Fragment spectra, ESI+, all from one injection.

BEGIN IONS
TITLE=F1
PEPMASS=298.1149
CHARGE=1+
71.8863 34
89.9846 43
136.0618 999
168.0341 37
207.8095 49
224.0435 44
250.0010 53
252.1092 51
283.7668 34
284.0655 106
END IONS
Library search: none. No confident formula. Neutral losses: C6H10O5 to 136.0618. Small ions: 136.0618 C5H6N5+. Often a marker: 136.0618 (protonated adenine); isomers are possible. RT 1.2 min.

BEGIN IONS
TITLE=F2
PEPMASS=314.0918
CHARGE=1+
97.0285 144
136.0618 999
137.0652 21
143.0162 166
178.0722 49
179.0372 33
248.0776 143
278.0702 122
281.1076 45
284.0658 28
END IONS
Ion C11H16N5O4S+, likely [M+H]+ of C11H15N5O4S; structure open. Likely class: 5'-deoxyribonucleosides. RT 1.6 min.
Peak formulas, by exact mass: m/z 278.0702 C11H12N5O2S+ (2 H2O lost) | m/z 248.0776 C10H10N5O3+ (CH6OS lost) | m/z 178.0722 C7H8N5O+ (C4H8O3S lost) | m/z 143.0162 C6H7O2S+ (C5H9N5O2 lost) | m/z 136.0618 C5H6N5+ (C6H10O4S lost) | m/z 97.0285 C5H5O2+
Candidates for C11H15N5O4S [M+H]+, with the chance of each: 0.30 5'-Deoxy-5'-(methylsulfinyl)adenosine, C[S+]([O-])CC1OC(n2cnc3c(N)ncnc32)C(O)C1O | 0.70 none of these

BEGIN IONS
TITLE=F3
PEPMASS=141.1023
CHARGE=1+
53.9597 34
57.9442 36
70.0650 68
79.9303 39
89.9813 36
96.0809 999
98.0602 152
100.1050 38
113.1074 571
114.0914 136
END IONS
Ion formula probably C7H13N2O+. May be an in-source fragment. RT 2.0 min.
Peak formulas, by exact mass: m/z 114.0914 C6H12NO+ (HCN lost) | m/z 113.1074 C6H13N2+ (CO lost) | m/z 98.0602 C5H8NO+ (C2H5N lost) | m/z 96.0809 C6H10N+ (CH3NO lost) | m/z 70.0650 C4H8N+ (C3H5NO lost)

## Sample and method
Organism listed for the study: Actinobacteria
Data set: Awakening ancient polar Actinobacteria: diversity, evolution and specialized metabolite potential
